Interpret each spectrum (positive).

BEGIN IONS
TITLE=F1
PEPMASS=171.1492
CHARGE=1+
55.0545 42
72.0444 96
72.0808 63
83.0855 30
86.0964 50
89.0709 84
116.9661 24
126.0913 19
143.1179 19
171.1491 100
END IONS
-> C9H19N2O+; most likely C9H18N2O as [M+H]+. No structure assigned. Retention time: 115 s.
Peaks:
m/z 171.1491 precursor
m/z 143.1179 C7H15N2O+ (C2H4 lost)
m/z 126.0913 C7H12NO+ (C2H7N lost)
m/z 89.0709 C3H9N2O+ (C6H10 lost)
m/z 86.0964 C5H12N+ (C4H7NO lost)
m/z 83.0855 C6H11+ (C3H8N2O lost)
m/z 72.0808 C4H10N+ (C5H9NO lost)
m/z 72.0444 C3H6NO+ (C6H13N lost)
m/z 55.0545 C4H7+ (C5H12N2O lost)
Possible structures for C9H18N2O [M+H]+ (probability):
3-Cyclohexyl-1,1-dimethylurea, CN(C)C(=O)NC1CCCCC1, p=0.15
[(E)-hex-2-enyl] N,N-dimethylcarbamimidate, CCCC=CCOC(=N)N(C)C, p=0.04
other, p=0.81

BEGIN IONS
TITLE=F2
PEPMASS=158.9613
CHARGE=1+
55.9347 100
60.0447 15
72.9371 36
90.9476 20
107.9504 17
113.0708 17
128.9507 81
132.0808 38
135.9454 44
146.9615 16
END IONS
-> Likely iron adduct ion: FeC3H5NO3+. Retention time: 114 s.

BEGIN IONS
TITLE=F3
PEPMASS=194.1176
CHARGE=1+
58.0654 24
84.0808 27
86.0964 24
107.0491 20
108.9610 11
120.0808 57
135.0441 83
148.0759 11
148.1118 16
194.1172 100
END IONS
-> C11H16NO2+; most likely C11H15NO2 as [M+H]+. No structure assigned. Retention time: 115 s.
Peaks:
m/z 194.1172 precursor
m/z 148.1118 C10H14N+ (CH2O2 lost)
m/z 148.0759 C9H10NO+ (C2H6O lost)
m/z 135.0441 C8H7O2+ (C3H9N lost)
m/z 120.0808 C8H10N+ (C3H6O2 lost)
m/z 107.0491 C7H7O+ (C4H9NO lost)
m/z 86.0964 C5H12N+ (C6H4O2 lost)
m/z 84.0808 C5H10N+ (C6H6O2 lost)
m/z 58.0654 C3H8N+ (C8H8O2 lost)

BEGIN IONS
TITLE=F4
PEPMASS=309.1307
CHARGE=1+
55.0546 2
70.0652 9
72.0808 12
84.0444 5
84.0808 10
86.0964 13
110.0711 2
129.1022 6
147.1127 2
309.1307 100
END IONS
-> Small ions: 147.1127 C6H15N2O2+, 129.1022 C6H13N2O+, 110.0711 C5H8N3+, 86.0964 C5H12N+, 84.0808 C5H10N+, 84.0444 C4H6NO+, 72.0808 C4H10N+, 70.0652 C4H8N+, 55.0546 C4H7+. Often a marker: 86.0964 (leucine or isoleucine immonium), 84.0808 (lysine or pipecolate immonium), 84.0444 (glutamate or glutamine fragment); isomers are possible. Tentative formulas, best first: C12H17N6O4+, score 0.42. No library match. Retention time: 116 s.

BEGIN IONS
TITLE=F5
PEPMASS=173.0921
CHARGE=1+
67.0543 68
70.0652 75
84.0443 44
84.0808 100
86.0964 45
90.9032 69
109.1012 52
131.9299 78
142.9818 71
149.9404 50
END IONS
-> Best ion formula, uncertain: C7H13N2O3+. This scan alone may not settle the call. Retention time: 114 s.
Peaks:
m/z 86.0964 C5H12N+ (C2HNO3 lost)
m/z 84.0808 C5H10N+ (C2H3NO3 lost)
m/z 84.0443 C4H6NO+ (C3H7NO2 lost)
m/z 70.0652 C4H8N+ (C3H5NO3 lost)
m/z 67.0543 C5H7+ (C2H6N2O3 lost)

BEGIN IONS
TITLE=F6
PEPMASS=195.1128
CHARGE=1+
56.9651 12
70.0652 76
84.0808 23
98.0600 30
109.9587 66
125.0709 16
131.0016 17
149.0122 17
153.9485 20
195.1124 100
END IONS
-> Best ion formula, uncertain: C10H15N2O2+. Retention time: 115 s.
Peaks:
m/z 195.1124 precursor
m/z 125.0709 C6H9N2O+ (C4H6O lost)
m/z 98.0600 C5H8NO+ (C5H7NO lost)
m/z 84.0808 C5H10N+ (C5H5NO2 lost)
m/z 70.0652 C4H8N+ (C6H7NO2 lost)
Possible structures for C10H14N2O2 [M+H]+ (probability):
O=C1C2CCCN2C(=O)C2CCCN12, p=0.16
other, p=0.84

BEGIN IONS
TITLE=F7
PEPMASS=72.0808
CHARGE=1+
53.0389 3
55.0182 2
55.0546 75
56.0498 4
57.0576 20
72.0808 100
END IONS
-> The ion is C4H10N+. May be an in-source fragment. Retention time: 113 s.
Peaks:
m/z 72.0808 precursor
m/z 56.0498 C3H6N+ (CH4 lost)
m/z 55.0546 C4H7+ (NH3 lost)

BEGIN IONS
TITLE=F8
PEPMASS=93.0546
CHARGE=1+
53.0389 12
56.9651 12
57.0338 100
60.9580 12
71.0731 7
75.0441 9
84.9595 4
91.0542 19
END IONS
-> [M+H]+ of C3H8O3, probably Glycerol, OCC(O)CO. Class: Organooxygen compounds. Retention time: 116 s.
Peaks:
m/z 75.0441 C3H7O2+ (H2O lost)
m/z 57.0338 C3H5O+ (2 H2O lost)
Possible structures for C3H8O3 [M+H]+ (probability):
Glycerol, OCC(O)CO, p=0.76
other, p=0.24

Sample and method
Organism or sample type: Mus musculus
Acquired on: Q Exactive
Sample metadata: method: C8 reverse phase, positive mode, Q Exactive ddMS2; time: 12 days post infection; health: Chagas disease; setting: jejunum; distance from anus: 25 cm; material: small intestine tissue; treatment: Trypanosoma cruzi infection
Study: Mice GIMap Small-Intestine Positive
MassIVE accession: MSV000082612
